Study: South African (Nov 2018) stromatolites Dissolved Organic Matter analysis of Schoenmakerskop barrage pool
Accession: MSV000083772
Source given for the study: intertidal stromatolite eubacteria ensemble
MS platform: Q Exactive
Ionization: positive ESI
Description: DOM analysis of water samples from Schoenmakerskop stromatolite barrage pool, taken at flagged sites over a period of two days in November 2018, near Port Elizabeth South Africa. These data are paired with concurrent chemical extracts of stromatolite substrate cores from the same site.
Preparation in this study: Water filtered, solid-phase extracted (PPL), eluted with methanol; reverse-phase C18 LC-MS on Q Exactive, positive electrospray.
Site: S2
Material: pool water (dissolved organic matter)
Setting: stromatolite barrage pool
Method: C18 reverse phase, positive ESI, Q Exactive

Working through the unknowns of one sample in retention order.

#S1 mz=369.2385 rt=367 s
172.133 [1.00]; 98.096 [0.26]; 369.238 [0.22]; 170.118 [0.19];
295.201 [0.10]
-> Likely Perindopril, CCCC(NC(C)C(=O)N1C(C(=O)O)CC2CCCCC21)C(=O)OCC or a close isomer (C19H32N2O5, [M+H]+).
Peak assignments: 98.096: C6H12N+ | 170.118: C9H16NO2+ | 172.133: C9H18NO2+ | 295.201: C16H27N2O3+ loss of C3H6O2 | 369.238: C19H33N2O5+ precursor
Chance of each structure for C19H32N2O5 [M+H]+: 0.73 Perindopril, CCCC(NC(C)C(=O)N1C(C(=O)O)CC2CCCCC21)C(=O)OCC | 0.08 CCCC(N)(C(=O)OCC)C(C)C(=O)N1C(C(=O)O)CC2CCCCC21 | 0.05 CCCC(C(=O)OCC)N(C(=O)C1CC2CCCCC2N1)C(C)C(=O)O | 0.04 CCCC(NC(C)C(=O)OC(=O)C1CC2CCCCC2N1)C(=O)OCC | 0.10 none of these

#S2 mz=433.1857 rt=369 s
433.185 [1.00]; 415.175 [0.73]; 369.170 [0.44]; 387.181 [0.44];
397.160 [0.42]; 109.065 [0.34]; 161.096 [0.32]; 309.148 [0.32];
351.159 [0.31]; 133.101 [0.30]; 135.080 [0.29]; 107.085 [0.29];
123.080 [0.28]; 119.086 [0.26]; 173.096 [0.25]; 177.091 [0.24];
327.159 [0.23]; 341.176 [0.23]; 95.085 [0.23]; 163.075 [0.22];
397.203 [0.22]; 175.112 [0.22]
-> Ion C23H29O8+, likely [M+H]+ of C23H28O8; structure open.
Peak assignments: 95.085: C7H11+ | 107.085: C8H11+ | 109.065: C7H9O+ | 119.086: C9H11+ | 123.080: C8H11O+ | 133.101: C10H13+ | 135.080: C9H11O+ | 161.096: C11H13O+ | 163.075: C10H11O2+ | 173.096: C12H13O+ | 175.112: C12H15O+ | 177.091: C11H13O2+ | 309.148: C20H21O3+ | 327.159: C20H23O4+ | 351.159: C22H23O4+ loss of CH6O4 | 369.170: C22H25O5+ loss of CH2O2 + H2O | 415.175: C23H27O7+ loss of H2O | 433.185: C23H29O8+ precursor

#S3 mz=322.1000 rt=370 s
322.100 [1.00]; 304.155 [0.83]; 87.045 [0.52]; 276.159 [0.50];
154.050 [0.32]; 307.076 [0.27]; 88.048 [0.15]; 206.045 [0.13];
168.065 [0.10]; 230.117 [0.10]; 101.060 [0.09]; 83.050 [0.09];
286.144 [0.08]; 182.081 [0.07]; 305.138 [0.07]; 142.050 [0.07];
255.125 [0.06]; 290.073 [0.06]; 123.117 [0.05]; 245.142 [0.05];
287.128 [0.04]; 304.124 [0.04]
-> Low-mass fragments fit 168.065 C8H10NO3+, 154.050 C7H8NO3+, 142.050 C6H8NO3+, 101.060 C5H9O2+. No confident formula. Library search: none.

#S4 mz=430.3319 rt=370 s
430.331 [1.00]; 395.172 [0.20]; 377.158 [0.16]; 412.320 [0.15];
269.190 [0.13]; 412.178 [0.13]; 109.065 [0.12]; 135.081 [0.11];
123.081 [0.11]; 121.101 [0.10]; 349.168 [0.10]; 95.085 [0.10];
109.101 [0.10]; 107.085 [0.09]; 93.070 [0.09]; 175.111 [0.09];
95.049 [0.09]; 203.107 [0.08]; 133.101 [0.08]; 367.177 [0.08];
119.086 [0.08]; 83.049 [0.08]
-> Ion C27H44NO3+, likely [M+H]+ of C27H43NO3; structure open. Likely class: Steroids and steroid derivatives.
Peak assignments: 83.049: C5H7O+ | 93.070: C7H9+ | 95.049: C6H7O+ | 95.085: C7H11+ | 107.085: C8H11+ | 109.065: C7H9O+ | 109.101: C8H13+ | 119.086: C9H11+ | 123.081: C8H11O+ | 133.101: C10H13+ | 135.081: C9H11O+ | 175.111: C12H15O+ | 203.107: C13H15O2+ | 269.190: C19H25O+ | 412.320: C27H42NO2+ loss of H2O | 430.331: C27H44NO3+ precursor

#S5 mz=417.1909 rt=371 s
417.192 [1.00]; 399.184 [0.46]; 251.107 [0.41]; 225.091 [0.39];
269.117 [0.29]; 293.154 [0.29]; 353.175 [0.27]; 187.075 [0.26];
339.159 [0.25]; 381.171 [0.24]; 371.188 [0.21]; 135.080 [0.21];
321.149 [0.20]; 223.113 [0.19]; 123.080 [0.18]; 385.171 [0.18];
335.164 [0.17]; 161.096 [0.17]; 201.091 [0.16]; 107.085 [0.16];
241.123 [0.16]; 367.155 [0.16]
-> Composition C23H29O7+; not identified further.
Peak assignments: 107.085: C8H11+ | 123.080: C8H11O+ | 135.080: C9H11O+ | 161.096: C11H13O+ | 187.075: C12H11O2+ | 201.091: C13H13O2+ | 223.113: C16H15O+ | 225.091: C15H13O2+ | 241.123: C16H17O2+ | 251.107: C17H15O2+ | 269.117: C17H17O3+ | 293.154: C20H21O2+ | 321.149: C21H21O3+ loss of C2H8O4 | 335.164: C22H23O3+ loss of CH6O4 | 339.159: C21H23O4+ loss of C2H6O3 | 353.175: C22H25O4+ loss of CH2O2 + H2O | 417.192: C23H29O7+ precursor

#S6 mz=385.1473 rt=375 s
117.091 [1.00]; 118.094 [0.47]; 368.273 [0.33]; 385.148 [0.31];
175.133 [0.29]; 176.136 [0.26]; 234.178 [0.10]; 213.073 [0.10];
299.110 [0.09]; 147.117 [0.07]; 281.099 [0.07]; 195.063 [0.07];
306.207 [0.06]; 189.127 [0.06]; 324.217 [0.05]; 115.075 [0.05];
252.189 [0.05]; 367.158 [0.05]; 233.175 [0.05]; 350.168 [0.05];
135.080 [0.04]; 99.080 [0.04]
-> [M+Na]+ of C16H26O9; best candidate, uncertain: CC(O)CC(=O)OC(C)CC(=O)OC(C)CC(=O)OC(C)CC(=O)O.
Peak assignments: 99.080: C6H11O+ | 115.075: C6H11O2+ | 117.091: C6H13O2+ | 135.080: C9H11O+ | 147.117: C11H15+ | 175.133: C9H19O3+ | 189.127: C13H17O+ | 195.063: C8H12NaO4+ | 213.073: C8H14NaO5+ | 233.175: C12H25O4+ | 281.099: C12H18NaO6+ | 299.110: C12H20NaO7+ loss of C4H6O2 | 385.148: C16H26NaO9+ precursor
Chance of each structure for C16H26O9 [M+Na]+: 0.56 CC(O)CC(=O)OC(C)CC(=O)OC(C)CC(=O)OC(C)CC(=O)O | 0.04 CCC(O)C(=O)OC(CC)C(=O)OC(CC)C(=O)OC(CC)C(=O)O | 0.40 none of these

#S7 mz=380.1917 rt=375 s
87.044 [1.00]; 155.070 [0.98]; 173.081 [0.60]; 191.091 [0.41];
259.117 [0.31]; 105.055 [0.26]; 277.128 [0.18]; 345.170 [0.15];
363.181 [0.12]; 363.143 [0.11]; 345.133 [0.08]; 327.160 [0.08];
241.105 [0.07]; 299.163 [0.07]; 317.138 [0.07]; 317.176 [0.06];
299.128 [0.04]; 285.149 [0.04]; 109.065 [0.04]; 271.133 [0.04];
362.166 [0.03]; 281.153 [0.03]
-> [M+NH4]+ of C16H26O9; best candidate, uncertain: CC(O)CC(=O)OC(C)CC(=O)OC(C)CC(=O)OC(C)CC(=O)O. Likely class: Carboxylic acids and derivatives.
Peak assignments: 87.044: C4H7O2+ | 105.055: C4H9O3+ | 155.070: C8H11O3+ | 173.081: C8H13O4+ | 191.091: C8H15O5+ | 259.117: C12H19O6+ | 277.128: C12H21O7+
Chance of each structure for C16H26O9 [M+NH4]+: 0.70 CC(O)CC(=O)OC(C)CC(=O)OC(C)CC(=O)OC(C)CC(=O)O | 0.30 none of these

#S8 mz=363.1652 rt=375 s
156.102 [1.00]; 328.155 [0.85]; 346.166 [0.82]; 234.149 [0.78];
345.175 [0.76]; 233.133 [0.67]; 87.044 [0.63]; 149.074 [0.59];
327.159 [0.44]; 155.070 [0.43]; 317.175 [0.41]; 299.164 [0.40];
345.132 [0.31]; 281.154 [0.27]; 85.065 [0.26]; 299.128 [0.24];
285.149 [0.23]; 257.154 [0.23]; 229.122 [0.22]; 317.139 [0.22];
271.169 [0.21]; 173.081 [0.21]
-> Tentative composition C16H27O9+. A better scan would help confirm this.

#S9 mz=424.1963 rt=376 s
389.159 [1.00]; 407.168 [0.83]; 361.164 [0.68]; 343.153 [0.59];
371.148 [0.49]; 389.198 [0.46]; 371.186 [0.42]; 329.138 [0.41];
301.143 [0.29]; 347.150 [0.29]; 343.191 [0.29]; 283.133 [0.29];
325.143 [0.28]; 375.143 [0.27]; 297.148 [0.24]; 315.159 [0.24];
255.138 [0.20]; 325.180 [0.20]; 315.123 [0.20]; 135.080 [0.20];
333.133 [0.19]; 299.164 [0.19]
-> Ion C21H30NO8+, likely [M+NH4]+ of C21H26O8; structure open.
Peak assignments: 135.080: C9H11O+ | 255.138: C17H19O2+ | 283.133: C18H19O3+ | 297.148: C19H21O3+ | 299.164: C19H23O3+ | 301.143: C18H21O4+ | 315.123: C18H19O5+ | 315.159: C19H23O4+ | 325.143: C20H21O4+ loss of CH9NO4 | 329.138: C19H21O5+ loss of C2H9NO3 | 333.133: C18H21O6+ loss of C3H9NO2 | 343.153: C20H23O5+ loss of CH7NO3 | 347.150: C19H23O6+ loss of C2H7NO2 | 361.164: C20H25O6+ loss of CH5NO2 | 371.148: C21H23O6+ loss of 2 H2O + NH3 | 375.143: C20H23O7+ loss of CH7NO | 389.159: C21H25O7+ loss of H2O + NH3

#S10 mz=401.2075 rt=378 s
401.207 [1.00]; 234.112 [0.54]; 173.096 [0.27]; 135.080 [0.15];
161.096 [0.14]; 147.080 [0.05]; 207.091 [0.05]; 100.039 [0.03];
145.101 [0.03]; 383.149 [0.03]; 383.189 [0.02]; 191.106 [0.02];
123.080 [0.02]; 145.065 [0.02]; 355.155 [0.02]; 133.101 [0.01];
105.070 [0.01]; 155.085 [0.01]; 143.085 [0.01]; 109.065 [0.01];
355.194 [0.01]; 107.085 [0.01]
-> Tentative composition C22H29N2O5+.
Peak assignments: 100.039: C4H6NO2+ | 135.080: C9H11O+ | 145.101: C11H13+ | 147.080: C10H11O+ | 161.096: C11H13O+ | 173.096: C12H13O+ | 207.091: C14H11N2+ | 234.112: C13H16NO3+ | 401.207: C22H29N2O5+ precursor

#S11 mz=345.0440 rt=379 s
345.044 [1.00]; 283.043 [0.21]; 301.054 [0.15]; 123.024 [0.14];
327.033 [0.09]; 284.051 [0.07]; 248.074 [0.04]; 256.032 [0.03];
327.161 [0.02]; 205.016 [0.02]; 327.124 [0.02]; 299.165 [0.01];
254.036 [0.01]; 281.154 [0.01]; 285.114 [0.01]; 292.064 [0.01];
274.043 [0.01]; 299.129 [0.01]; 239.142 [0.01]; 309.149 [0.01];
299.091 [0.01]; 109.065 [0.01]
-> Ion C17H11ClFN2O3+, likely [M+H]+ of C17H10ClFN2O3; structure open.
Peak assignments: 123.024: C7H4FO+ | 205.016: C10H6ClN2O+ | 248.074: C16H9FN2+• | 254.036: C15H9ClNO+ loss of C2H2FNO2 | 256.032: C15H8ClFN+ loss of C2H3NO3 | 274.043: C15H10ClFNO+ loss of C2HNO2 | 283.043: C16H9ClFN2+ loss of CH2O3 | 284.051: C16H10ClFN2+• | 301.054: C16H11ClFN2O+ loss of CO2 | 327.033: C17H9ClFN2O2+ loss of H2O | 345.044: C17H11ClFN2O3+ precursor
Chance of each structure for C17H10ClFN2O3 [M+H]+: 0.06 O=C(c1ccccc1F)c1cc(Cl)ccc1-n1cncc1C(=O)O (in silico) | 0.05 O=C(c1ccccc1F)c1cc(Cl)ccc1-n1ccnc1C(=O)O (in silico) | 0.89 none of these

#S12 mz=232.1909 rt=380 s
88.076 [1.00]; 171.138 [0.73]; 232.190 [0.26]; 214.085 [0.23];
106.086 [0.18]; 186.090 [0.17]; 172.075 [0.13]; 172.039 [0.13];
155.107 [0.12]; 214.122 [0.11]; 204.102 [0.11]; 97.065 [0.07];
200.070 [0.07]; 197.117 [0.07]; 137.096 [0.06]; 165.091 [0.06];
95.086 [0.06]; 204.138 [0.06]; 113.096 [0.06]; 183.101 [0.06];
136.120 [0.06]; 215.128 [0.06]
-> Ion C12H26NO3+, likely [M+H]+ of C12H25NO3; structure open.
Peak assignments: 88.076: C4H10NO+ | 95.086: C7H11+ | 97.065: C6H9O+ | 106.086: C4H12NO2+ | 113.096: C7H13O+ | 137.096: C9H13O+ loss of C3H13NO2 | 155.107: C9H15O2+ loss of C3H11NO | 171.138: C10H19O2+ loss of C2H7NO | 232.190: C12H26NO3+ precursor
Chance of each structure for C12H25NO3 [M+H]+: 0.38 N,N-bis(2-hydroxyethyl)octanamide, CCCCCCCC(=O)N(CCO)CCO | 0.62 none of these

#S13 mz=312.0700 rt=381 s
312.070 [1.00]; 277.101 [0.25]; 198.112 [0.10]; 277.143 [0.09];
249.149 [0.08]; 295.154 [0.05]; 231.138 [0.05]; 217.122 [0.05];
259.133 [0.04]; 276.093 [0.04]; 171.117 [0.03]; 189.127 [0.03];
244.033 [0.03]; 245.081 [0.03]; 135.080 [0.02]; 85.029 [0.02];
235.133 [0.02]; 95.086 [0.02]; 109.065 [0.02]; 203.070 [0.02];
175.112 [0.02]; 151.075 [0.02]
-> [M+H]+ of C17H11ClFN3; a weak lead is Fc1ccccc1C1=NCc2nccn2-c2ccc(Cl)cc21 or something close to it.

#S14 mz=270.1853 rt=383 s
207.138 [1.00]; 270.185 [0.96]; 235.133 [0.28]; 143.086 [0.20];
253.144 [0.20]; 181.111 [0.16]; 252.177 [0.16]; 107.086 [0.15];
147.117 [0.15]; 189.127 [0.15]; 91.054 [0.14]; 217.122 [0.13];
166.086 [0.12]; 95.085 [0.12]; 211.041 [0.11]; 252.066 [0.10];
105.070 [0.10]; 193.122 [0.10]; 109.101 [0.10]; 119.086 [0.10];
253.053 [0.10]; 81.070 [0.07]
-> Low-mass fragments fit 147.117 C11H15+, 143.086 C11H11+, 119.086 C9H11+, 109.101 C8H13+, 107.086 C8H11+, 105.070 C8H9+, 95.085 C7H11+, 91.054 C7H7+, 81.070 C6H9+. No confident formula. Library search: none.

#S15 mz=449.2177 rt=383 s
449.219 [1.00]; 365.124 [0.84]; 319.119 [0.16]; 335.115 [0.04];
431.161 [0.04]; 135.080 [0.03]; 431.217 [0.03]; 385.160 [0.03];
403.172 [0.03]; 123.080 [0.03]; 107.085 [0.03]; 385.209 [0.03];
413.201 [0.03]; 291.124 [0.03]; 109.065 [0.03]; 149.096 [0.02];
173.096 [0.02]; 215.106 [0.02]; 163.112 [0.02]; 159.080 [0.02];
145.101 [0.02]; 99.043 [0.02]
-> Tentative composition C24H33O8+. A better scan would help confirm this.
